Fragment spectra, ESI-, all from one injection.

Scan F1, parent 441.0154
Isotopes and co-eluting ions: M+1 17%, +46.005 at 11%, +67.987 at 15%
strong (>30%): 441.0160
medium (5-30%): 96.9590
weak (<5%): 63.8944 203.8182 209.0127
Reads as inorganic or metal-containing ion. It comes off at 5.5 min.

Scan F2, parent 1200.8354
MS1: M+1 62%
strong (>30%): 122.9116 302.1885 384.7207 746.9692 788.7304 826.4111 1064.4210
Tentatively CC=CCC(C)C(O)C1C(=O)NC(CC)C(=O)N(C)CC(=O)N(C)C(C(C)CC)C(=O)NC(C(C)C)C(=O)N(C)C(CC(C)C)C(=O)NC(C)C(=O)NC(C)C(=O)N(C)C(CC(C)C)C(=O)N(C)C(CC(C)C)C(=O)N(C)C(C(C)C)C(=O)N1C or a related isomer (C62H111N11O12, [M-H]-). Some main peaks are unassigned, so the spectrum may be mixed. It comes off at 3.1 min.

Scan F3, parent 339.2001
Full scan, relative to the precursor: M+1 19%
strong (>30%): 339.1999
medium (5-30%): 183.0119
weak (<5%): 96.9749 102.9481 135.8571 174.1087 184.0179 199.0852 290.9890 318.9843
Tentative composition C19H31O3S-. This scan alone may not settle the call. It comes off at 3.1 min.

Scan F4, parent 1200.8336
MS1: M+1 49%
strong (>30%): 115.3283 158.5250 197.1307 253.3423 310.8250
Tentative composition C62H110N11O12-. This scan alone may not settle the call. Some main peaks are unassigned, so the spectrum may be mixed. It comes off at 5.5 min.

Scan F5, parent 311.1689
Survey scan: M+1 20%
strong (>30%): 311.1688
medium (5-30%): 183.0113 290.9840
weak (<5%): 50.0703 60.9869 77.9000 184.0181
Ion C17H27O3S-, likely [M-H]- of C17H28O3S; structure open. It comes off at 5.5 min.

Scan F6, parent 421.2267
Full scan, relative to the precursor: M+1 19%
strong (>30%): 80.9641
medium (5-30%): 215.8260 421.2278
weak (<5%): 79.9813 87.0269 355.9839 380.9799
[M-H]- of C20H38O7S; best candidate, uncertain: Docusate, CCCCC(CC)COC(=O)CC(C(=O)OCC(CC)CCCC)S(=O)(=O)O. It comes off at 4.7 min.

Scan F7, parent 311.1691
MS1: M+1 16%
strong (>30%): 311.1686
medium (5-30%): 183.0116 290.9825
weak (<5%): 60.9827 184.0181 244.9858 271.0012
The ion is C17H27O3S-. It comes off at 3.8 min.

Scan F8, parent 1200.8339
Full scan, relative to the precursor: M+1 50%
strong (>30%): 141.0582 [C10H7N-•] 332.0332 478.0716 926.9589 936.3121
Tentative composition C62H110N11O12-. It comes off at 5.1 min.

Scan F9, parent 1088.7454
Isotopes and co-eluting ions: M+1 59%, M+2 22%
strong (>30%): 143.1180 155.0818 [C5H9N5O-•] 186.1236 197.1283 218.8507 256.2022 [C9H22N9-] 286.9666 1088.7450 [C55H98N11O11- precursor]
medium (5-30%): 97.0396 137.9465 257.1619 [C11H21N4O3-]
Tentative composition C55H98N11O11-. This scan alone may not settle the call. It comes off at 4.8 min.

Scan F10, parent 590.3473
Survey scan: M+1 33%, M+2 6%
strong (>30%): 214.9951 215.0220 305.2490 [C20H33O2-]
medium (5-30%): 60.9214 67.9638 70.8913 256.2958 457.9569 473.5188
Probably LPC 20:3, C28H52NO7P, as [M+HCOO]-. It comes off at 2.9 min.

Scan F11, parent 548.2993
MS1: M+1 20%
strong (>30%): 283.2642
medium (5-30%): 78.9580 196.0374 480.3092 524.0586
Tentative formulas, best first: C34H43FNO2S-, score 0.10. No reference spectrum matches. It comes off at 4.9 min.

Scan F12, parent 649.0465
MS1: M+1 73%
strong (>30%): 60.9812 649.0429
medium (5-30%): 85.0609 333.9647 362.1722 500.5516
Reads as inorganic or metal-containing ion. It comes off at 5.1 min.

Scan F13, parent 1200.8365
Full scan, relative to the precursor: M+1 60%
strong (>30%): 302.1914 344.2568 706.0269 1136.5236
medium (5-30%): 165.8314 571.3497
Ion C62H110N11O12-, likely [M-H]- of C62H111N11O12; structure open. Some main peaks are unassigned, so the spectrum may be mixed. It comes off at 4.4 min.

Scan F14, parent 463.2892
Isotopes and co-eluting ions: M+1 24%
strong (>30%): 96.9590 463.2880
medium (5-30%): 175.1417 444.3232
Tentative composition C27H43O4S-. It comes off at 5.7 min.

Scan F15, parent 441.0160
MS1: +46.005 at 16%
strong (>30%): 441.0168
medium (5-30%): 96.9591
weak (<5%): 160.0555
Reads as inorganic or metal-containing ion. This scan alone may not settle the call. It comes off at 3.2 min.

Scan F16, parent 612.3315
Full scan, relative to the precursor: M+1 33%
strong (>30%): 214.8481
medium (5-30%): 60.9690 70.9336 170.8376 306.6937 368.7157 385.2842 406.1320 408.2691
Tentative composition C31H51NO9P-. This scan alone may not settle the call. Some main peaks are unassigned, so the spectrum may be mixed. It comes off at 2.4 min.

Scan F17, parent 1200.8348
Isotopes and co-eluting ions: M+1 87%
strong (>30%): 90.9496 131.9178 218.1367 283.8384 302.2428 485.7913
Tentatively CC=CCC(C)C(O)C1C(=O)NC(CC)C(=O)N(C)CC(=O)N(C)C(C(C)CC)C(=O)NC(C(C)C)C(=O)N(C)C(CC(C)C)C(=O)NC(C)C(=O)NC(C)C(=O)N(C)C(CC(C)C)C(=O)N(C)C(CC(C)C)C(=O)N(C)C(C(C)C)C(=O)N1C or a related isomer (C62H111N11O12, [M-H]-). Some main peaks are unassigned, so the spectrum may be mixed. It comes off at 2.6 min.

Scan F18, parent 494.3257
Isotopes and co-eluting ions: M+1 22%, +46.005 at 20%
strong (>30%): 269.2488 [C17H33O2-]
medium (5-30%): 218.9477 224.0688 494.3218 [C24H49NO7P- precursor]
weak (<5%): 78.9581 242.0797 316.8954 384.2273 441.7385
Ion C24H49NO7P-, likely [M-H]- of C24H50NO7P; structure open. Likely class: Glycerophospholipids. It comes off at 4.1 min.

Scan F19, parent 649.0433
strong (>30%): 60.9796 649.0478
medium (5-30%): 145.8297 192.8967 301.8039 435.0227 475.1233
Reads as inorganic or metal-containing ion. It comes off at 3.0 min.

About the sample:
Organism: Mus musculus
Acquired on: Thermo Q Exactive HF-X Orbitrap
This injection: genotype: p53 K316P mutant; material: liver; strain: C57BL/6J; method: reversed phase C18 lipidomics, positive/negative switching; extract: water/methanol/MTBE liquid-liquid partition; chromatography: Reversed phase; Acquity BEH C18 (100 x 2.1mm, 1.7um)
Project: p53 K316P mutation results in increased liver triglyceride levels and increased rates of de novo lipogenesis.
